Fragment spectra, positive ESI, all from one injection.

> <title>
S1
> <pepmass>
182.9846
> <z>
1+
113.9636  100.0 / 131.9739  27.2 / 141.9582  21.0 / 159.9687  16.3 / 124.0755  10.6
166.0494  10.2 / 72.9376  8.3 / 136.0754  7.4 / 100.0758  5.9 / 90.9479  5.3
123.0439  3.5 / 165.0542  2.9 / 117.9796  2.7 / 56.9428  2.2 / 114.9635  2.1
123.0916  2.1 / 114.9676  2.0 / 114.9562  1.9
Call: Reads as inorganic or metal-containing ion. Retention 24 s.

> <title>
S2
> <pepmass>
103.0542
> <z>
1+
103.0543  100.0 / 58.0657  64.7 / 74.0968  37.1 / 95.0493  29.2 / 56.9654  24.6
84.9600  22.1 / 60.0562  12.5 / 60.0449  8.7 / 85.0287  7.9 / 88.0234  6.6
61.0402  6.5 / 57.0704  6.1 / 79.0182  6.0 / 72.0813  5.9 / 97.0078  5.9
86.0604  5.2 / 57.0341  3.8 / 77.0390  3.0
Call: No confident formula. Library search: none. Retention 32 s.

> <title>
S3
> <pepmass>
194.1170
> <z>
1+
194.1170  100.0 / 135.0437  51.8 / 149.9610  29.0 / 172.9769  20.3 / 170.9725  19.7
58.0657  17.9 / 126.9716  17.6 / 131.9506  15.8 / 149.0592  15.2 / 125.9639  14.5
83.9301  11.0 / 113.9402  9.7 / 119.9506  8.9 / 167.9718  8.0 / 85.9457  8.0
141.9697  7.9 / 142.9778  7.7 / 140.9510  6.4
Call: Ion formula C11H16NO2+; adduct and structure open. A better scan would help confirm this. Retention 28 s.

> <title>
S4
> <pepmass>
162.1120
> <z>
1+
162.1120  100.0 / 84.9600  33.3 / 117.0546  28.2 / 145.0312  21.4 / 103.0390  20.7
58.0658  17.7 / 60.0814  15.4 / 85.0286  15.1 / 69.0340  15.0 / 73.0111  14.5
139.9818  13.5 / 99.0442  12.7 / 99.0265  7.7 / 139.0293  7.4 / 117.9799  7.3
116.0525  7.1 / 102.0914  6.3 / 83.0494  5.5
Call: Ion formula C7H16NO3+; adduct and structure open. Retention 26 s.

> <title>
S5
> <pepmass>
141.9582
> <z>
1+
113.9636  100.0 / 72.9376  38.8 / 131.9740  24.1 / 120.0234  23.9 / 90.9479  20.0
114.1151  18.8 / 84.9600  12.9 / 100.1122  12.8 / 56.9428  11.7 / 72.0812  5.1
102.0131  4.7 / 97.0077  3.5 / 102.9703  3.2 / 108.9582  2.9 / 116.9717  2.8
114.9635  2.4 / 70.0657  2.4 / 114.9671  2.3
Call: Reads as inorganic or metal-containing ion. Retention 24 s.

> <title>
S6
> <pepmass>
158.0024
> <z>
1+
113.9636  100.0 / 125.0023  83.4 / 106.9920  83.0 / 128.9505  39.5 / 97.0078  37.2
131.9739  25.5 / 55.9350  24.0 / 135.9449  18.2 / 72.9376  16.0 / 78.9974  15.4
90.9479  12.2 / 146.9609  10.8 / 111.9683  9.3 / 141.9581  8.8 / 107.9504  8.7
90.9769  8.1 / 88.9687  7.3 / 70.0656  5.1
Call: Reads as inorganic or metal-containing ion. A better scan would help confirm this. Retention 24 s.

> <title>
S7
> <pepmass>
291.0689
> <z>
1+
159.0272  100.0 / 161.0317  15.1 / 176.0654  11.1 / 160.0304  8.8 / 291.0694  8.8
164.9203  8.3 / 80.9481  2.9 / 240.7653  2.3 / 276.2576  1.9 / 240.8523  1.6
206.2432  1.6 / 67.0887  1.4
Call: [M+Na]+ of C10H12N4O5, probably Inosine, O=c1nc[nH]c2c1ncn2C1OC(CO)C(O)C1O. Class: Purine nucleosides. Retention 23 s.
Candidates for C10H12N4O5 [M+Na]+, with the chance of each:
Inosine, O=c1nc[nH]c2c1ncn2C1OC(CO)C(O)C1O (0.82)
Allopurinol riboside, OCC1OC(n2ncc3c(O)ncnc32)C(O)C1O (0.03)
none of these (0.15)
Peak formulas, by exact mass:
159.0272 C5H4N4NaO+ (loss of C5H8O4)
291.0694 C10H12N4NaO5+ (precursor)

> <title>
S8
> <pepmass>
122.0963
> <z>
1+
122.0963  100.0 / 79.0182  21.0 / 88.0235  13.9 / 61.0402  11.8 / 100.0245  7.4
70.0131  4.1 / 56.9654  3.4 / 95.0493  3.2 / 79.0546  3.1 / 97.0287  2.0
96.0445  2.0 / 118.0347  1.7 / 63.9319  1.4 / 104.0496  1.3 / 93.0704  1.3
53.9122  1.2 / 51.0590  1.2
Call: Tentative composition C8H12N+. A better scan would help confirm this. Retention 26 s.

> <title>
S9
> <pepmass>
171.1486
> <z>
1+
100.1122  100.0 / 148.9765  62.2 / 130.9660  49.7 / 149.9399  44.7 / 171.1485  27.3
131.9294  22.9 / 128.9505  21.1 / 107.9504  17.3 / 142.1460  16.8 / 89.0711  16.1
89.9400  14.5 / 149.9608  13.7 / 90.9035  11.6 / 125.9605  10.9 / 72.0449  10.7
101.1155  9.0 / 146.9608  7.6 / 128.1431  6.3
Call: Likely formula C9H18N2O ([M+H]+, ion C9H19N2O+). Some main peaks are unassigned, so the spectrum may be mixed. Retention 31 s.

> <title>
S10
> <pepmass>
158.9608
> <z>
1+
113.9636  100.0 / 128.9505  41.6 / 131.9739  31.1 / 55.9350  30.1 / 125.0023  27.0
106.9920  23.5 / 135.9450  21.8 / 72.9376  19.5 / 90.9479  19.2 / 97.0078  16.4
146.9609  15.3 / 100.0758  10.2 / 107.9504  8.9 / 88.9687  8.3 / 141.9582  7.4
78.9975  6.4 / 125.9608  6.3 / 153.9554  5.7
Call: Reads as inorganic or metal-containing ion. Retention 31 s.

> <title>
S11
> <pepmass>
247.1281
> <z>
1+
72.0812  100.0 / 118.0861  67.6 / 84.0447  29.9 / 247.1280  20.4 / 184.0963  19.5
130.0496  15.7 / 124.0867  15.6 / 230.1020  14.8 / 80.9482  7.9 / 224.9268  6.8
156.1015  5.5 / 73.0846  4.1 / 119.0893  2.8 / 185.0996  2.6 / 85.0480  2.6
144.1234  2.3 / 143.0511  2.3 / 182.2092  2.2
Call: [M+H]+ of C10H18N2O5; best candidate, uncertain: gamma-glutamylvaline, CC(C)C(NC(=O)CCC(N)C(=O)O)C(=O)O. Retention 27 s.
Candidates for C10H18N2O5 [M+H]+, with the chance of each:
gamma-glutamylvaline, CC(C)C(NC(=O)CCC(N)C(=O)O)C(=O)O (0.70)
2-amino-5-[[(1S)-1-carboxybutyl]amino]-5-oxopentanoic acid, CCCC(NC(=O)CCC(N)C(=O)O)C(=O)O (0.04)
none of these (0.26)
Peak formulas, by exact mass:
72.0812 C4H10N+ (loss of C6H9NO5)
84.0447 C4H6NO+ (loss of C6H13NO4)
118.0861 C5H12NO2+ (loss of C5H7NO3)
130.0496 C5H8NO3+ (loss of C5H11NO2)
156.1015 C8H14NO2+ (loss of C2H5NO3)
184.0963 C9H14NO3+ (loss of CH5NO2)
230.1020 C10H16NO5+ (loss of NH3)
247.1280 C10H19N2O5+ (precursor)

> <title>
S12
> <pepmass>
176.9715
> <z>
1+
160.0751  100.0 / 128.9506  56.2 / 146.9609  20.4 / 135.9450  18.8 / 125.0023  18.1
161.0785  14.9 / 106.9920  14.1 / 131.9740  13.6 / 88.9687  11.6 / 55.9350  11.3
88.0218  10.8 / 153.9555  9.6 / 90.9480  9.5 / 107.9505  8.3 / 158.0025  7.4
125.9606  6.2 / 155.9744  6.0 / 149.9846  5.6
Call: Likely iron adduct ion: FeC3H7NO4+. Retention 29 s.

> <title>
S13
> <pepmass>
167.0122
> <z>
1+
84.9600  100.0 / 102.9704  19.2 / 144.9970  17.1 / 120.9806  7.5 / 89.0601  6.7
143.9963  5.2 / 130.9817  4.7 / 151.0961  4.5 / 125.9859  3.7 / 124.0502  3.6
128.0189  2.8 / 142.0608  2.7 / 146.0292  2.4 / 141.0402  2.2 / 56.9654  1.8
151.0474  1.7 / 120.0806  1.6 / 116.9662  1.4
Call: Reads as inorganic or metal-containing ion. Retention 24 s.

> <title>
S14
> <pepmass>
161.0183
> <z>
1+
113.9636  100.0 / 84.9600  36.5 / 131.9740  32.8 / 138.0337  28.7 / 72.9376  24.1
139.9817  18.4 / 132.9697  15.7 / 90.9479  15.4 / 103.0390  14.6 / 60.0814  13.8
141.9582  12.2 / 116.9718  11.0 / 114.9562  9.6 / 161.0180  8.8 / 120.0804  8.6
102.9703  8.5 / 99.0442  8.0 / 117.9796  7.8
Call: Reads as inorganic or metal-containing ion. Retention 29 s.

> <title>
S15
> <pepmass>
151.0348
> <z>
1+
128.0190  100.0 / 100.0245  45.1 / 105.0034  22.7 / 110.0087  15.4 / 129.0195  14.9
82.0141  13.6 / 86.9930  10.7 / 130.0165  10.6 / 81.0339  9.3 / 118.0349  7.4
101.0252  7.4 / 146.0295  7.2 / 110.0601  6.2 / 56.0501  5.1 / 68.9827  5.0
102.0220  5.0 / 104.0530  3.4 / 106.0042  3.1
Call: Likely magnesium adduct ion: MgC5H7N2O2+. Retention 26 s.

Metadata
Sample origin: Homo sapiens
Instrument: Q Exactive
Material: blood plasma
Title: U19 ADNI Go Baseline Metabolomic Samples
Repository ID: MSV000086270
